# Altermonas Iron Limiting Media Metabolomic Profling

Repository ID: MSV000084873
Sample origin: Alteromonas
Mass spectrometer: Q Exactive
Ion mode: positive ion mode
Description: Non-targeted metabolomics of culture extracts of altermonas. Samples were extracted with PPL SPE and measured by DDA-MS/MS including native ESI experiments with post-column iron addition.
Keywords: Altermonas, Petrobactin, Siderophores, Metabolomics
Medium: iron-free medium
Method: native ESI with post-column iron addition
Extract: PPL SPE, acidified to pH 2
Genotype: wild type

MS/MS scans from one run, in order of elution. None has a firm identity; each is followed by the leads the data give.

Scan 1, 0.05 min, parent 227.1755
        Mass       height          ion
     86.0606          8.3    C4H8NO+
     86.0969        100.0    C5H12N+
     98.0968          3.0
    114.0916         14.0   C6H12NO+
    153.1386          3.1
    154.1590         19.3 C10H20N+ (C2H3NO2 lost)
    181.1334          4.0 C10H17N2O+ (C2H6O lost)
    182.1539         33.5 C11H20NO+ (CH3NO lost)
    199.1439          2.2
    199.1805         16.6 C11H23N2O+ (CO lost)
    227.1751         66.8  precursor
What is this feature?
Tentatively Cyclo(L-leucyl-leucyl), CC(C)CC1NC(=O)C(CC(C)C)NC1=O or a related isomer (C12H22N2O2, [M+H]+). Estimated probability 0.52.
Structure candidates for C12H22N2O2 [M+H]+, most likely first: Cyclo(L-leucyl-leucyl), CC(C)CC1NC(=O)C(CC(C)C)NC1=O, p=0.49; Cyclo-(Leu-Ile), CCC(C)C1N=C(O)C(CC(C)C)N=C1O, p=0.04; not listed, p=0.47

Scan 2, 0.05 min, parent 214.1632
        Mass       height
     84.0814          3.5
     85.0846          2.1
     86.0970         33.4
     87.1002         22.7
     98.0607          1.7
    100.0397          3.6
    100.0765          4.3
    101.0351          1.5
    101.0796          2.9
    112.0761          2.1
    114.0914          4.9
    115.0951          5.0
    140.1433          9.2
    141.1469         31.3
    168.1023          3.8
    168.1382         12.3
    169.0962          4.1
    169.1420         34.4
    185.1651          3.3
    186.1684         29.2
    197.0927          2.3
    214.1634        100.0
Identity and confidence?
Precursor loses CO to 186.1684, CH3NO to 169.1420. Small ions: 140.1433 C9H18N+, 86.0970 C5H12N+, 84.0814 C5H10N+. Often a marker: 86.0970 (leucine or isoleucine immonium); isomers are possible.

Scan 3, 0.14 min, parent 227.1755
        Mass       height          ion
     86.0606          8.0    C4H8NO+
     86.0969        100.0    C5H12N+
     98.0968          3.0
    114.0916         13.8   C6H12NO+
    153.1386          2.9
    154.1590         18.8 C10H20N+ (C2H3NO2 lost)
    181.1335          4.3 C10H17N2O+ (C2H6O lost)
    182.1539         32.6 C11H20NO+ (CH3NO lost)
    199.1438          2.3
    199.1805         16.1 C11H23N2O+ (CO lost)
    227.1751         69.6  precursor
What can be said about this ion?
Tentatively Cyclo(L-leucyl-leucyl), CC(C)CC1NC(=O)C(CC(C)C)NC1=O or a related isomer (C12H22N2O2, [M+H]+). Estimated probability 0.52.
Structure candidates for C12H22N2O2 [M+H]+, most likely first: Cyclo(L-leucyl-leucyl), CC(C)CC1NC(=O)C(CC(C)C)NC1=O, p=0.49; Cyclo-(Leu-Ile), CCC(C)C1N=C(O)C(CC(C)C)N=C1O, p=0.04; not listed, p=0.47

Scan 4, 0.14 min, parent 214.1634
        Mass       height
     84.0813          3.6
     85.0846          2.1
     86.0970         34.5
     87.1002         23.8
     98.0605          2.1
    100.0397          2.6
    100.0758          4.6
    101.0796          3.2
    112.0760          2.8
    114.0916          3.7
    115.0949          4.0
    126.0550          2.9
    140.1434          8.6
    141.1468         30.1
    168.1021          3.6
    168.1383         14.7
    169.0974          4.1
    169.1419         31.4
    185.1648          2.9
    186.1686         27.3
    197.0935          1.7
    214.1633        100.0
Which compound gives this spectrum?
Precursor loses CO to 186.1686, CH3NO to 169.1419. Small ions: 140.1434 C9H18N+, 86.0970 C5H12N+, 84.0813 C5H10N+. Often a marker: 86.0970 (leucine or isoleucine immonium); isomers are possible.

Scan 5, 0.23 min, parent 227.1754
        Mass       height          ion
     86.0605          9.7    C4H8NO+
     86.0969        100.0    C5H12N+
     98.0968          3.2
    114.0915         14.5   C6H12NO+
    153.1385          3.4
    154.1589         20.1 C10H20N+ (C2H3NO2 lost)
    181.1334          5.5 C10H17N2O+ (C2H6O lost)
    182.1539         33.8 C11H20NO+ (CH3NO lost)
    199.1441          2.6
    199.1804         17.0 C11H23N2O+ (CO lost)
    227.1750         70.9  precursor
Identity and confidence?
Tentatively Cyclo(L-leucyl-leucyl), CC(C)CC1NC(=O)C(CC(C)C)NC1=O or a related isomer (C12H22N2O2, [M+H]+). Estimated probability 0.52.
Structure candidates for C12H22N2O2 [M+H]+, most likely first: Cyclo(L-leucyl-leucyl), CC(C)CC1NC(=O)C(CC(C)C)NC1=O, p=0.49; Cyclo-(Leu-Ile), CCC(C)C1N=C(O)C(CC(C)C)N=C1O, p=0.04; not listed, p=0.47

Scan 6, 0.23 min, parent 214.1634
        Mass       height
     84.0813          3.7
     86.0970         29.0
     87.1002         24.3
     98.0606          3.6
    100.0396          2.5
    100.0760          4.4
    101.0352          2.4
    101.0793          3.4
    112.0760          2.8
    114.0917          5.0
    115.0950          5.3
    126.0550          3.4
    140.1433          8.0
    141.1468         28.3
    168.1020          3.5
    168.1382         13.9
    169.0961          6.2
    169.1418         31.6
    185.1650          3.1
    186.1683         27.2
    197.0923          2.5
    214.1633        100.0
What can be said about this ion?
Precursor loses CO to 186.1683, CH3NO to 169.1418. Small ions: 140.1433 C9H18N+, 86.0970 C5H12N+, 84.0813 C5H10N+. Often a marker: 86.0970 (leucine or isoleucine immonium); isomers are possible.

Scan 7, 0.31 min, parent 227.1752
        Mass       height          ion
     86.0606          7.8    C4H8NO+
     86.0969        100.0    C5H12N+
     98.0968          3.0
    114.0916         15.3   C6H12NO+
    153.1385          2.6
    154.1590         21.6 C10H20N+ (C2H3NO2 lost)
    181.1334          4.7 C10H17N2O+ (C2H6O lost)
    182.1539         35.3 C11H20NO+ (CH3NO lost)
    199.1804         17.9 C11H23N2O+ (CO lost)
    227.1751         74.0  precursor
What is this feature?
Tentatively Cyclo(L-leucyl-leucyl), CC(C)CC1NC(=O)C(CC(C)C)NC1=O or a related isomer (C12H22N2O2, [M+H]+). Class: Carboxylic acids and derivatives. Estimated probability 0.52.
Structure candidates for C12H22N2O2 [M+H]+, most likely first: Cyclo(L-leucyl-leucyl), CC(C)CC1NC(=O)C(CC(C)C)NC1=O, p=0.49; Cyclo-(Leu-Ile), CCC(C)C1N=C(O)C(CC(C)C)N=C1O, p=0.04; not listed, p=0.47

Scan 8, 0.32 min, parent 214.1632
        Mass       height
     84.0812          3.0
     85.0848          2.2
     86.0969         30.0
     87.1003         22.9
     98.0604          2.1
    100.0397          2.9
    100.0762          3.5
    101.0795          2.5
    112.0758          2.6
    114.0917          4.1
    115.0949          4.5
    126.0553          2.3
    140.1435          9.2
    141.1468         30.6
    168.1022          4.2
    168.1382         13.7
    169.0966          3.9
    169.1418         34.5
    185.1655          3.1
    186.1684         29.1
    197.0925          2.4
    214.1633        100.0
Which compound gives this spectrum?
Precursor loses CO to 186.1684, CH3NO to 169.1418. Small ions: 140.1435 C9H18N+, 86.0969 C5H12N+, 84.0812 C5H10N+. Often a marker: 86.0969 (leucine or isoleucine immonium); isomers are possible.

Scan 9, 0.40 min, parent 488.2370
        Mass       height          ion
     86.0606         54.8    C4H8NO+
     86.0969          9.7    C5H12N+
    143.0816         22.0 C6H11N2O2+
    143.1180          8.7  C7H15N2O+
    148.0603          5.1  C5H10NO4+
    171.0764         36.5 C7H11N2O3+
    187.0713          2.3
    189.0870          4.4 C7H13N2O4+
    205.0820         14.1 C7H13N2O5+
    229.1545          2.4
    300.1190          3.1
    318.1295        100.0 C12H20N3O7+
What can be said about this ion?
Tentatively CC(C)CC(NC(=O)CN)C(=O)N1CC(O)CC1C(=O)NCC(=O)NC(CCC(=O)O)C(=O)O or a related isomer (C20H33N5O9, [M+H]+). Estimated probability 0.52.
Structure candidates for C20H33N5O9 [M+H]+, most likely first: CC(C)CC(NC(=O)CN)C(=O)N1CC(O)CC1C(=O)NCC(=O)NC(CCC(=O)O)C(=O)O, p=0.41; CCC(C)C(NC(=O)CN)C(=O)N1CC(O)CC1C(=O)NCC(=O)NC(CCC(=O)O)C(=O)O (in silico), p=0.04; not listed, p=0.55

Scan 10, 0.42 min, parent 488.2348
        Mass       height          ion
     86.0606         55.8    C4H8NO+
     86.0969         10.4    C5H12N+
    143.0815         21.0 C6H11N2O2+
    143.1180          8.1  C7H15N2O+
    148.0604          4.8  C5H10NO4+
    170.0445          2.2
    171.0764         35.3 C7H11N2O3+
    187.0713          2.2
    189.0870          4.3 C7H13N2O4+
    205.0818         16.0 C7H13N2O5+
    211.1442          2.1
    300.1180          2.3
    318.1295        100.0 C12H20N3O7+
Identity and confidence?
Tentatively CC(C)CC(NC(=O)CN)C(=O)N1CC(O)CC1C(=O)NCC(=O)NC(CCC(=O)O)C(=O)O or a related isomer (C20H33N5O9, [M+H]+). Class: Carboxylic acids and derivatives. Estimated probability 0.52.
Structure candidates for C20H33N5O9 [M+H]+, most likely first: CC(C)CC(NC(=O)CN)C(=O)N1CC(O)CC1C(=O)NCC(=O)NC(CCC(=O)O)C(=O)O, p=0.41; CCC(C)C(NC(=O)CN)C(=O)N1CC(O)CC1C(=O)NCC(=O)NC(CCC(=O)O)C(=O)O (in silico), p=0.04; not listed, p=0.55

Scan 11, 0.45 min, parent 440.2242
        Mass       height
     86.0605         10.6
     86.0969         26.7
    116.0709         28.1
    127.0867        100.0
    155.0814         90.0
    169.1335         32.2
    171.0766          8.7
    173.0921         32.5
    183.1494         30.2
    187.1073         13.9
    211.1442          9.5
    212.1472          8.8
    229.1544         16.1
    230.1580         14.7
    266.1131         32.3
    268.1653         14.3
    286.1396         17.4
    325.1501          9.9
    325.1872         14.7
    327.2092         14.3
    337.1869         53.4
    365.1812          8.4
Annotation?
Small ions: 173.0921 C7H13N2O3+, 127.0867 C6H11N2O+, 116.0709 C5H10NO2+, 86.0969 C5H12N+, 86.0605 C4H8NO+. Often a marker: 86.0969 (leucine or isoleucine immonium); isomers are possible.

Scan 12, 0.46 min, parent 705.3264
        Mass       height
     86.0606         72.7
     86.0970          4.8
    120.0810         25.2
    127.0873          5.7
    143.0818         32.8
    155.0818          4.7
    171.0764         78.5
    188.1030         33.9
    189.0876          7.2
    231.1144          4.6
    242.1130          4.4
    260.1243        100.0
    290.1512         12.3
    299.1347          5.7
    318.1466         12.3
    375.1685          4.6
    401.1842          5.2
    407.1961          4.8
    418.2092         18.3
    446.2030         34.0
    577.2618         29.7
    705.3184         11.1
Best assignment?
Small ions: 171.0764 C7H11N2O3+, 127.0873 C6H11N2O+, 120.0810 C8H10N+, 86.0606 C4H8NO+. Often a marker: 120.0810 (phenylalanine immonium); isomers are possible.

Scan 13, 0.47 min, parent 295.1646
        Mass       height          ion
     86.0970         40.4    C5H12N+
     91.0548          6.2      C7H7+
    119.0494          6.1     C8H7O+
    120.0810          5.8    C8H10N+
    121.0650          2.6
    136.0757        100.0   C8H10NO+
    165.0547          2.6
    182.0803          8.5  C9H12NO3+
    231.1129         14.2 C13H15N2O2+ (C2H8O2 lost)
    249.1602          3.3
    278.1379          2.2
    295.1646         18.3  precursor
Identity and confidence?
Likely Ile-Tyr, CCC(C)C(N)C(=O)NC(Cc1ccc(O)cc1)C(=O)O or a close isomer (C15H22N2O4, [M+H]+). Estimated probability 0.75.
Structure candidates for C15H22N2O4 [M+H]+, most likely first: H-Leu-Tyr-OH, CC(C)CC(N)C(=O)NC(Cc1ccc(O)cc1)C(=O)O, p=0.30; Ile-Tyr, CCC(C)C(N)C(=O)NC(Cc1ccc(O)cc1)C(=O)O, p=0.06; H-Tyr-Leu-OH, CC(C)CC(NC(=O)C(N)Cc1ccc(O)cc1)C(=O)O, p=0.06; not listed, p=0.58

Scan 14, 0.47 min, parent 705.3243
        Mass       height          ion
     86.0606         74.1    C4H8NO+
    120.0812         22.1    C8H10N+
    127.0869          5.3  C6H11N2O+
    143.0814         33.4 C6H11N2O2+
    155.0815          6.9 C7H11N2O2+
    171.0764         88.4 C7H11N2O3+
    188.1032         36.6 C7H14N3O3+
    189.0869          8.1 C7H13N2O4+
    203.1175          5.3 C12H15N2O+
    228.0963          5.3
    260.1238        100.0 C10H18N3O5+
    290.1493         16.2 C15H20N3O3+
    307.9726          5.4
    308.0027          7.3
    308.0302          7.1
    308.0585          6.7
    318.1431         14.2
    347.1711          5.3
    375.1654          7.0
    418.2087         23.1
    446.2021         32.0
    577.2615         36.3
What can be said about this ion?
C31H45N8O11+; most likely C31H44N8O11 as [M+H]+. No structure assigned. This scan alone may not settle the call. Estimated probability 0.71.

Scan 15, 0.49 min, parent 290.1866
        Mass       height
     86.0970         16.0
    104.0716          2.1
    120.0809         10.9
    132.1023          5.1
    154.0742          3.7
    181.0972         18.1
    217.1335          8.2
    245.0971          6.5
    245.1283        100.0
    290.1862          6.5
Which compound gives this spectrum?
Precursor loses C2H7N to 245.1283. Candidate ion formulas, none certain: C16H24N3O2+ (74% of fragment height). If right, neutral C16H23N3O2, [M+H]+. Under C16H24N3O2+: fragment formulas: 245.1283 C14H17N2O2+, 217.1335 C13H17N2O+, 181.0972 C9H13N2O2+, 132.1023 C6H14NO2+, 120.0809 C8H10N+, 86.0970 C5H12N+.

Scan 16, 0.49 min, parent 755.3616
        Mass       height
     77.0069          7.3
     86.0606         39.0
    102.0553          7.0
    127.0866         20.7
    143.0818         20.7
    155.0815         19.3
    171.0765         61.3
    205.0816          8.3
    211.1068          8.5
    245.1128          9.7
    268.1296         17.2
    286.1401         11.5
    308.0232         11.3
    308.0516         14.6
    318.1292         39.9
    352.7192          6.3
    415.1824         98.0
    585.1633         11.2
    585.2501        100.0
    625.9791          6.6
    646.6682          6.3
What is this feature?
Small ions: 171.0765 C7H11N2O3+, 143.0818 C6H11N2O2+, 102.0553 C4H8NO2+, 86.0606 C4H8NO+.

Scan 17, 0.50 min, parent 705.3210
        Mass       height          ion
     86.0606         58.8    C4H8NO+
    120.0806         24.9    C8H10N+
    143.0813         26.7 C6H11N2O2+
    155.0815          9.9 C7H11N2O2+
    171.0764         62.2 C7H11N2O3+
    188.1029         36.7 C7H14N3O3+
    189.0856          6.5
    196.1046          5.0
    234.0355          4.7  C6H8N3O7+
    242.1133          6.0 C10H16N3O4+
    260.1240        100.0
    290.1502         14.6 C15H20N3O3+
    318.1455         11.9
    407.1935          6.4
    418.2058         22.5
    446.2014         29.3
    454.0875          4.7
    562.1127          6.2
    577.2585         22.6
    705.3246          8.7  precursor
Best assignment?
C31H45N8O11+; most likely C31H44N8O11 as [M+H]+. No structure assigned. This scan alone may not settle the call. Estimated probability 0.85.

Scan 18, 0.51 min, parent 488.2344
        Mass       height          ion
     86.0606         60.6    C4H8NO+
     86.0968          8.4    C5H12N+
    102.0550          2.3
    130.0499          3.0
    143.0815         20.0 C6H11N2O2+
    143.1181          9.8  C7H15N2O+
    148.0603          3.8
    170.0451          2.3
    171.0764         36.8 C7H11N2O3+
    171.1125          2.1
    187.0715          2.8
    189.0867          4.9 C7H13N2O4+
    205.0818         12.6 C7H13N2O5+
    300.1190          4.4 C12H18N3O6+
    308.0142          2.2
    308.0424          2.7
    318.1295        100.0 C12H20N3O7+
Identity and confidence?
Tentatively CC(C)CC(NC(=O)CN)C(=O)N1CC(O)CC1C(=O)NCC(=O)NC(CCC(=O)O)C(=O)O or a related isomer (C20H33N5O9, [M+H]+). Class: Carboxylic acids and derivatives. Estimated probability 0.52.
Structure candidates for C20H33N5O9 [M+H]+, most likely first: CC(C)CC(NC(=O)CN)C(=O)N1CC(O)CC1C(=O)NCC(=O)NC(CCC(=O)O)C(=O)O, p=0.41; CCC(C)C(NC(=O)CN)C(=O)N1CC(O)CC1C(=O)NCC(=O)NC(CCC(=O)O)C(=O)O (in silico), p=0.04; not listed, p=0.55

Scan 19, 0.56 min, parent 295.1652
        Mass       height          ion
     86.0970         41.4    C5H12N+
     91.0546          6.5      C7H7+
    119.0492          6.3     C8H7O+
    120.0809          9.3    C8H10N+
    121.0650          2.7
    132.1021          2.4
    136.0757        100.0   C8H10NO+
    165.0550          2.6
    166.0858          2.3
    182.0804          9.4  C9H12NO3+
    196.0955          2.1
    231.1126         13.4 C13H15N2O2+ (C2H8O2 lost)
    249.1600          2.2
    295.1641         22.7  precursor
What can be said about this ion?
Likely Ile-Tyr, CCC(C)C(N)C(=O)NC(Cc1ccc(O)cc1)C(=O)O or a close isomer (C15H22N2O4, [M+H]+). Estimated probability 0.75.
Structure candidates for C15H22N2O4 [M+H]+, most likely first: H-Leu-Tyr-OH, CC(C)CC(N)C(=O)NC(Cc1ccc(O)cc1)C(=O)O, p=0.30; Ile-Tyr, CCC(C)C(N)C(=O)NC(Cc1ccc(O)cc1)C(=O)O, p=0.06; H-Tyr-Leu-OH, CC(C)CC(NC(=O)C(N)Cc1ccc(O)cc1)C(=O)O, p=0.06; not listed, p=0.58

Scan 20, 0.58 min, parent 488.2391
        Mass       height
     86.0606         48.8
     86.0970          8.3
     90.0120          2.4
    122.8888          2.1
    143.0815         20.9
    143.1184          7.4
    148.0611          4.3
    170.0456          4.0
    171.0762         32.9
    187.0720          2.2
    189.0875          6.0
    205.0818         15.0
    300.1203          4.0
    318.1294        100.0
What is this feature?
Small ions: 171.0762 C7H11N2O3+, 143.1184 C7H15N2O+, 143.0815 C6H11N2O2+, 86.0970 C5H12N+, 86.0606 C4H8NO+. Candidate ion formulas, none certain: C25H34N3O7+ (90% of fragment height).

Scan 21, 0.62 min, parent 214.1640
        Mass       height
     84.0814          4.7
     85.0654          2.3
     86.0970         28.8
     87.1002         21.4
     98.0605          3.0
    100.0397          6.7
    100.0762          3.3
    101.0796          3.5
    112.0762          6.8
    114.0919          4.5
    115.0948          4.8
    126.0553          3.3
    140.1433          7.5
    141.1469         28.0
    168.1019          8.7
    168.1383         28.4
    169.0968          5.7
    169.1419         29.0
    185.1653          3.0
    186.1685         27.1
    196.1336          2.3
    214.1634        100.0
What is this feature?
Precursor loses CO to 186.1685, CH3NO to 169.1419. Small ions: 140.1433 C9H18N+, 86.0970 C5H12N+, 84.0814 C5H10N+. Often a marker: 86.0970 (leucine or isoleucine immonium), 84.0814 (lysine or pipecolate immonium); isomers are possible.

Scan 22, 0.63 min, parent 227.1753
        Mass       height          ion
     86.0605         13.8    C4H8NO+
     86.0969        100.0    C5H12N+
     90.9771         39.6
     98.0967          2.4
    114.0552          4.5   C5H8NO2+
    114.0915         13.3   C6H12NO+
    153.1385          4.1 C9H17N2+ (C3H6O2 lost)
    154.1227          2.0
    154.1589         15.0 C10H20N+ (C2H3NO2 lost)
    158.9639          4.4
    181.1333          7.8 C10H17N2O+ (C2H6O lost)
    182.1538         25.8 C11H20NO+ (CH3NO lost)
    199.1440          3.5
    199.1804         12.0 C11H23N2O+ (CO lost)
    209.1279          2.5
    227.1747         54.1  precursor
What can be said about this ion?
C12H23N2O2+; most likely C12H22N2O2 as [M+H]+. No structure assigned. Estimated probability 0.77.
Structure candidates for C12H22N2O2 [M+H]+, most likely first: Cyclo(L-leucyl-leucyl), CC(C)CC1NC(=O)C(CC(C)C)NC1=O, p=0.42; Cyclo-(Leu-Ile), CCC(C)C1N=C(O)C(CC(C)C)N=C1O, p=0.10; cyclo(L-isoleucyl-isoleucyl), CCC(C)C1NC(=O)C(C(C)CC)NC1=O, p=0.06; not listed, p=0.42
